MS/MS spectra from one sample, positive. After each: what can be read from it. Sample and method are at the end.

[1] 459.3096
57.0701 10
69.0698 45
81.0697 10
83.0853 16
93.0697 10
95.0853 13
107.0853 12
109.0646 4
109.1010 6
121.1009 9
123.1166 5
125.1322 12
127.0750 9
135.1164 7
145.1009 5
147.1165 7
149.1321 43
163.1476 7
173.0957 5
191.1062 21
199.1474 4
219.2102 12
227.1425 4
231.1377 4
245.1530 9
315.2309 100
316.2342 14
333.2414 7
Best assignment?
[M+H]+ of C28H42O5; a weak lead is Chaxine B, CC(C)C(C)C=CC(C)C1CCC2C(=CC(=O)OC3(C)CCC(O)CC3=O)C(=O)CCC21C or something close to it. Likely class: Prenol lipids. tR 7.9 min.
Fragment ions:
- 333.2414: C21H33O3+
- 315.2309: C21H31O2+
- 245.1530: C16H21O2+
- 231.1377: C15H19O2+
- 227.1425: C16H19O+
- 219.2102: C16H27+
- 199.1474: C15H19+
- 191.1062: C12H15O2+
- 173.0957: C12H13O+
- 163.1476: C12H19+
- 149.1321: C11H17+
- 147.1165: C11H15+
- 145.1009: C11H13+
- 135.1164: C10H15+
- 127.0750: C7H11O2+
- 125.1322: C9H17+
- 123.1166: C9H15+
- 109.1010: C8H13+
- 109.0646: C7H9O+
- 107.0853: C8H11+
- 95.0853: C7H11+
- 93.0697: C7H9+
- 83.0853: C6H11+
- 81.0697: C6H9+
- 69.0698: C5H9+
- 57.0701: C4H9+
Ranked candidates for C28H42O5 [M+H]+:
- Chaxine B, CC(C)C(C)C=CC(C)C1CCC2C(=CC(=O)OC3(C)CCC(O)CC3=O)C(=O)CCC21C 41%
- CC(C)C(C)C=CC(C)C1CCC2C(=CC(=O)OC3CCC(C)(O)C(=O)C3)C(=O)CCC21C 16%
- something else 43%

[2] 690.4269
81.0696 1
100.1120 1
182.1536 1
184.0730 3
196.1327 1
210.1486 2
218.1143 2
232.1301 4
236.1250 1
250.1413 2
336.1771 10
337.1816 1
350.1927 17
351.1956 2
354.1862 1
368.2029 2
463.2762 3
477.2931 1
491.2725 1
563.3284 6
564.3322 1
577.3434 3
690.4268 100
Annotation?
Ion C35H61N3NaO9+, likely [M+Na]+ of C35H61N3O9; structure open. Likely class: Peptidomimetics. tR 7.8 min.
Fragment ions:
- 690.4268: precursor
- 577.3434: C29H50N2NaO8+
- 563.3284: C28H48N2NaO8+
- 463.2762: C23H40N2NaO6+
- 354.1862: C13H28N3O8+
- 350.1927: C17H29NNaO5+
- 336.1771: C16H27NNaO5+
- 250.1413: C12H21NNaO3+
- 236.1250: C11H19NNaO3+
- 232.1301: C12H19NNaO2+
- 218.1143: C11H17NNaO2+
- 210.1486: C12H20NO2+
- 196.1327: C11H18NO2+
- 184.0730: C10H11NNaO+
- 182.1536: C11H20NO+
- 100.1120: C6H14N+
- 81.0696: C6H9+
Ranked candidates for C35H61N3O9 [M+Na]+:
- Enniatin A1, CCC(C)C1C(=O)OC(C(C)C)C(=O)N(C)C(C(C)CC)C(=O)OC(C(C)C)C(=O)N(C)C(C(C)C)C(=O)OC(C(C)C)C(=O)N1C 33%
- CCC(C)C1OC(=O)C(C(C)C)N(C)C(=O)C(C(C)C)OC(=O)C(CC(C)C)N(C)C(=O)C(C(C)C)OC(=O)C(C(C)C)N(C)C1=O 8%
- CCC(C)C1C(=O)OC(C(C)C)C(=O)N(C)C(CC(C)C)C(=O)OC(C(C)C)C(=O)N(C)C(C(C)C)C(=O)OC(C(C)C)C(=O)N1C 6%
- Enniatin E, CCC(C)C1C(=O)OC(C(C)C)C(=O)N(C)C(C(C)C)C(=O)OC(C(C)C)C(=O)N(C)C(CC(C)C)C(=O)OC(C(C)C)C(=O)N1C 5%
- something else 48%

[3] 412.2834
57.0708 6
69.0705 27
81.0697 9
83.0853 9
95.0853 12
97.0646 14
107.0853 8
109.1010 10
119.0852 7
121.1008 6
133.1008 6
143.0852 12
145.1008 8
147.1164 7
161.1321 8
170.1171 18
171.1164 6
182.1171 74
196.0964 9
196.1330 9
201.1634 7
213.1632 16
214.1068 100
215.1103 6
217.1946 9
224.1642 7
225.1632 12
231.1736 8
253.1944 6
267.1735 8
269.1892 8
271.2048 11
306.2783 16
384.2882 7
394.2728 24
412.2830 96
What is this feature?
Composition C26H38NO3+; not identified further. Likely class: Prenol lipids. tR 7.9 min.
Fragment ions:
- 412.2830: precursor
- 394.2728: C26H36NO2+ loss of H2O
- 384.2882: C25H38NO2+ loss of CO
- 271.2048: C19H27O+
- 269.1892: C19H25O+
- 267.1735: C19H23O+
- 253.1944: C19H25+
- 231.1736: C16H23O+
- 225.1632: C17H21+
- 224.1642: C13H22NO2+
- 217.1946: C16H25+
- 213.1632: C16H21+
- 201.1634: C15H21+
- 196.1330: C11H18NO2+
- 196.0964: C10H14NO3+
- 182.1171: C10H16NO2+
- 171.1164: C13H15+
- 170.1171: C9H16NO2+
- 161.1321: C12H17+
- 147.1164: C11H15+
- 145.1008: C11H13+
- 143.0852: C11H11+
- 133.1008: C10H13+
- 119.0852: C9H11+
- 109.1010: C8H13+
- 107.0853: C8H11+
- 97.0646: C6H9O+
- 95.0853: C7H11+
- 83.0853: C6H11+
- 81.0697: C6H9+
- 69.0705: C5H9+

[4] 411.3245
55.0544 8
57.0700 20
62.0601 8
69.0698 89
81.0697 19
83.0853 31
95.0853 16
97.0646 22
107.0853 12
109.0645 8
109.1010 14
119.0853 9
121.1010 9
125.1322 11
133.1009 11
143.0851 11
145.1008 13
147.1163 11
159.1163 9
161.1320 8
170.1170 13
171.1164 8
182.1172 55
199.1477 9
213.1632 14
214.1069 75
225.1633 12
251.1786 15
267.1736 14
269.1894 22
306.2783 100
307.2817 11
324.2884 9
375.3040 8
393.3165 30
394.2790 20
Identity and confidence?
Composition C28H43O2+; not identified further. Likely class: Steroids and steroid derivatives. tR 7.8 min.
Fragment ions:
- 375.3040: C28H39+ loss of 2 H2O
- 269.1894: C19H25O+
- 267.1736: C19H23O+
- 251.1786: C19H23+
- 225.1633: C17H21+
- 213.1632: C16H21+
- 199.1477: C15H19+
- 171.1164: C13H15+
- 161.1320: C12H17+
- 159.1163: C12H15+
- 147.1163: C11H15+
- 145.1008: C11H13+
- 143.0851: C11H11+
- 133.1009: C10H13+
- 125.1322: C9H17+
- 119.0853: C9H11+
- 109.1010: C8H13+
- 109.0645: C7H9O+
- 107.0853: C8H11+
- 97.0646: C6H9O+
- 95.0853: C7H11+
- 83.0853: C6H11+
- 81.0697: C6H9+
- 69.0698: C5H9+
- 57.0700: C4H9+
- 55.0544: C4H7+

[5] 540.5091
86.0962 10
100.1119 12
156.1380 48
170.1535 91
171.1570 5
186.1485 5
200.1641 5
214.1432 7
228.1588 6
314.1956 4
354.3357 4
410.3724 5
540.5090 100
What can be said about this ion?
Ranked ion formulas (unconfirmed): C32H66N3O3+ (score 0.57, explains 89%). Top candidate: [M+H]+ of C32H65N3O3. Assuming C32H66N3O3+: fragments: 410.3724 C24H48N3O2+, 354.3357 C22H44NO2+, 228.1588 C12H22NO3+, 214.1432 C11H20NO3+, 200.1641 C11H22NO2+, 186.1485 C10H20NO2+, 170.1535 C10H20NO+, 156.1380 C9H18NO+, 100.1119 C6H14N+, 86.0962 C5H12N+. tR 7.9 min.

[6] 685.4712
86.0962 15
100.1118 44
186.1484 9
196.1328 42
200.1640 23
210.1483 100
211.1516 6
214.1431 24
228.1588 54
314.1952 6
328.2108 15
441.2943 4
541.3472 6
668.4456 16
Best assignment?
Ion C35H65N4O9+, likely [M+NH4]+ of C35H61N3O9; structure open. Likely class: Peptidomimetics. tR 7.8 min.
Fragment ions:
- 668.4456: C35H62N3O9+ loss of NH3
- 541.3472: C28H49N2O8+
- 441.2943: C23H41N2O6+
- 328.2108: C17H30NO5+
- 314.1952: C16H28NO5+
- 228.1588: C12H22NO3+
- 214.1431: C11H20NO3+
- 210.1483: C12H20NO2+
- 200.1640: C11H22NO2+
- 196.1328: C11H18NO2+
- 186.1484: C10H20NO2+
- 100.1118: C6H14N+
- 86.0962: C5H12N+
Ranked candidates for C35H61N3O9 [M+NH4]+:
- Enniatin A1, CCC(C)C1C(=O)OC(C(C)C)C(=O)N(C)C(C(C)CC)C(=O)OC(C(C)C)C(=O)N(C)C(C(C)C)C(=O)OC(C(C)C)C(=O)N1C 10%
- CCC(C)C1C(=O)OC(C(C)C)C(=O)N(C)C(CC(C)C)C(=O)OC(C(C)C)C(=O)N(C)C(C(C)C)C(=O)OC(C(C)C)C(=O)N1C 3%
- something else 87%

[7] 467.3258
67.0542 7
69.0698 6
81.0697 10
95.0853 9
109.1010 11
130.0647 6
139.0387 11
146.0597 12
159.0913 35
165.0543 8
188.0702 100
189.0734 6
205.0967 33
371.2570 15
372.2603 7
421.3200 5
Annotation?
Ion C29H43N2O3+, likely [M+H]+ of C29H42N2O3; structure open. Likely class: Carboxylic acids and derivatives. A better scan would help confirm this. tR 7.8 min.
Fragment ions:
- 421.3200: C28H41N2O+ loss of CH2O2
- 371.2570: C24H35O3+ loss of C5H8N2
- 205.0967: C11H13N2O2+
- 188.0702: C11H10NO2+
- 165.0543: C9H9O3+
- 159.0913: C10H11N2+
- 146.0597: C9H8NO+
- 139.0387: C7H7O3+
- 130.0647: C9H8N+
- 109.1010: C8H13+
- 95.0853: C7H11+
- 81.0697: C6H9+
- 69.0698: C5H9+
- 67.0542: C5H7+

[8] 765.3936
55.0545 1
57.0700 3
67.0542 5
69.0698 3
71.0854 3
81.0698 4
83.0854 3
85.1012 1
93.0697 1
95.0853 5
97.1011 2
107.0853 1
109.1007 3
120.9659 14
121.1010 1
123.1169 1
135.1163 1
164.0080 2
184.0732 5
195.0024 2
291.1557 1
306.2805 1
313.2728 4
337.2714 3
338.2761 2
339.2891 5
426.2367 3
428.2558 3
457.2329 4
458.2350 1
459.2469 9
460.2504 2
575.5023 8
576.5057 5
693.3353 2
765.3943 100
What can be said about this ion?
Small ions: 135.1163 C10H15+, 123.1169 C9H15+, 109.1007 C8H13+, 107.0853 C8H11+, 97.1011 C7H13+, 95.0853 C7H11+, 93.0697 C7H9+, 85.1012 C6H13+, 83.0854 C6H11+, 81.0698 C6H9+, 71.0854 C5H11+, 69.0698 C5H9+, 67.0542 C5H7+, 57.0700 C4H9+, 55.0545 C4H7+. tR 7.9 min.

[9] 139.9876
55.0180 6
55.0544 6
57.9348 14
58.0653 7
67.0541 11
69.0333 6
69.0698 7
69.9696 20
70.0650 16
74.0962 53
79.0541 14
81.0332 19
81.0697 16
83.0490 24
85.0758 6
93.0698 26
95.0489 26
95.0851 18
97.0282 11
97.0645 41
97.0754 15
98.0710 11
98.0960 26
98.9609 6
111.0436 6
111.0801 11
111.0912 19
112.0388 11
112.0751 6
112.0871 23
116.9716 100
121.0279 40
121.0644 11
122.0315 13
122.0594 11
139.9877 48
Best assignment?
Not annotated. tR 7.8 min.

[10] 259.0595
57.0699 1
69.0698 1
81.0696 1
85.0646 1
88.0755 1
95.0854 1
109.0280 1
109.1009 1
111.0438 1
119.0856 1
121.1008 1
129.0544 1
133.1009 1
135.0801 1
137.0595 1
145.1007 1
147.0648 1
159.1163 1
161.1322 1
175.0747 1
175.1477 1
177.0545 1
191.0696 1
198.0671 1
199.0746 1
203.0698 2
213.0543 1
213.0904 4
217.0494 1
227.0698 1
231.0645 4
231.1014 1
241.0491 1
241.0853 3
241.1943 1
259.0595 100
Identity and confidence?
Composition C14H11O5+; not identified further. A better scan would help confirm this. tR 7.8 min.

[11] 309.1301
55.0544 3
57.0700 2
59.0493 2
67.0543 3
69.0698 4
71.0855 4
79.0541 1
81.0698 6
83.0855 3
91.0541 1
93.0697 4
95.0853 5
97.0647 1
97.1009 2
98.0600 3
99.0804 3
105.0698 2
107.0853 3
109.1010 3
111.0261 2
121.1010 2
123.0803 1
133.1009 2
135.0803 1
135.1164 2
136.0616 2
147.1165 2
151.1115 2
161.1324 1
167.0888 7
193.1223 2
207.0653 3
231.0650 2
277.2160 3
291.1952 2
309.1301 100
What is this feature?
Ion formula probably C14H22NaO6+. A better scan would help confirm this. tR 7.9 min.
Fragment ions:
- 309.1301: precursor
- 207.0653: C11H11O4+
- 193.1223: C12H17O2+
- 161.1324: C12H17+
- 151.1115: C10H15O+
- 147.1165: C11H15+
- 135.1164: C10H15+
- 135.0803: C9H11O+
- 133.1009: C10H13+
- 123.0803: C8H11O+
- 109.1010: C8H13+
- 107.0853: C8H11+
- 105.0698: C8H9+
- 99.0804: C6H11O+
- 97.1009: C7H13+
- 97.0647: C6H9O+
- 95.0853: C7H11+
- 93.0697: C7H9+
- 91.0541: C7H7+
- 83.0855: C6H11+
- 81.0698: C6H9+
- 79.0541: C6H7+
- 71.0855: C5H11+
- 69.0698: C5H9+
- 67.0543: C5H7+
- 59.0493: C3H7O+
- 57.0700: C4H9+
- 55.0544: C4H7+

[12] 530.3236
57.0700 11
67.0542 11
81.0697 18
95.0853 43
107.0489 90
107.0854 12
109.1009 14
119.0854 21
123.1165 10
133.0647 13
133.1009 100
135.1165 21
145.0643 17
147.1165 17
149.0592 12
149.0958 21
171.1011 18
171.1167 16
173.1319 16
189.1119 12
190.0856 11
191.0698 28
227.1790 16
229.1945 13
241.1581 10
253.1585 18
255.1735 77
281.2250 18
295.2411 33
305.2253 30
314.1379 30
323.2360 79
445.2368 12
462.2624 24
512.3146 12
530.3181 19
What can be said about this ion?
Ion C34H44NO4+, likely [M+H]+ of C34H43NO4; structure open. tR 7.8 min.
Fragment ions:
- 512.3146: C34H42NO3+ loss of H2O
- 462.2624: C29H36NO4+ loss of C5H8
- 445.2368: C29H33O4+ loss of C5H11N
- 323.2360: C23H31O+
- 314.1379: C18H20NO4+
- 305.2253: C23H29+
- 295.2411: C22H31+
- 281.2250: C21H29+
- 255.1735: C18H23O+
- 253.1585: C18H21O+
- 241.1581: C17H21O+
- 229.1945: C17H25+
- 227.1790: C17H23+
- 191.0698: C11H11O3+
- 190.0856: C11H12NO2+
- 189.1119: C9H17O4+
- 173.1319: C13H17+
- 171.1167: C13H15+
- 171.1011: C9H15O3+
- 149.0958: C10H13O+
- 149.0592: C9H9O2+
- 147.1165: C11H15+
- 145.0643: C10H9O+
- 135.1165: C10H15+
- 133.1009: C10H13+
- 133.0647: C9H9O+
- 123.1165: C9H15+
- 119.0854: C9H11+
- 109.1009: C8H13+
- 107.0854: C8H11+
- 107.0489: C7H7O+
- 95.0853: C7H11+
- 81.0697: C6H9+
- 67.0542: C5H7+
- 57.0700: C4H9+

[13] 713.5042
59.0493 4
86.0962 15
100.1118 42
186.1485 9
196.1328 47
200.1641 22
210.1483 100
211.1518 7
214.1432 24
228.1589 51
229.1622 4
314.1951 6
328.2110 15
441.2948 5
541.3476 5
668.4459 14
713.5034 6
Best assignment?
Precursor loses C2H7N to 668.4459. Ranked ion formulas (unconfirmed): C37H69N4O9+ (score 0.80, explains 89%). Assuming C37H69N4O9+: assigned ions: 668.4459 C35H62N3O9+, 541.3476 C28H49N2O8+, 441.2948 C23H41N2O6+, 328.2110 C17H30NO5+, 314.1951 C16H28NO5+, 228.1589 C12H22NO3+, 214.1432 C11H20NO3+, 210.1483 C12H20NO2+, 200.1641 C11H22NO2+, 196.1328 C11H18NO2+, 186.1485 C10H20NO2+, 100.1118 C6H14N+, 86.0962 C5H12N+, 59.0493 C3H7O+. tR 7.8 min.

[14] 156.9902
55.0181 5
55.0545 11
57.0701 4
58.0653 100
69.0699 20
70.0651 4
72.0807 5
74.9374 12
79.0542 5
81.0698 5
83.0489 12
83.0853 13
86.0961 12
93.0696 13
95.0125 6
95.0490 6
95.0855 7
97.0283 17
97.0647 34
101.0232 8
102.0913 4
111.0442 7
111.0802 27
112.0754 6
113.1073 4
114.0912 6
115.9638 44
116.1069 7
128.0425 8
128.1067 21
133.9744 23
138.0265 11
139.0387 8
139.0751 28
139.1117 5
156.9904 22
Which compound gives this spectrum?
Unknown. tR 7.9 min.

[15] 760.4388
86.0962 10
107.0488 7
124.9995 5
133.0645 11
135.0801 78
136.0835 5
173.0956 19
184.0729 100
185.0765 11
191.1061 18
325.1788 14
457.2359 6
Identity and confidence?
Small ions: 135.0801 C9H11O+, 107.0488 C7H7O+, 86.0962 C5H12N+. tR 7.9 min.

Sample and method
Organism: Alternaria
Instrument: Q Exactive
Extract: ethyl acetate
Material: fungal culture extract
Method: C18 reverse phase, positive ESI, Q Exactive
Time: 3 weeks
Title: Chemical and Genetic Fungal Diversity
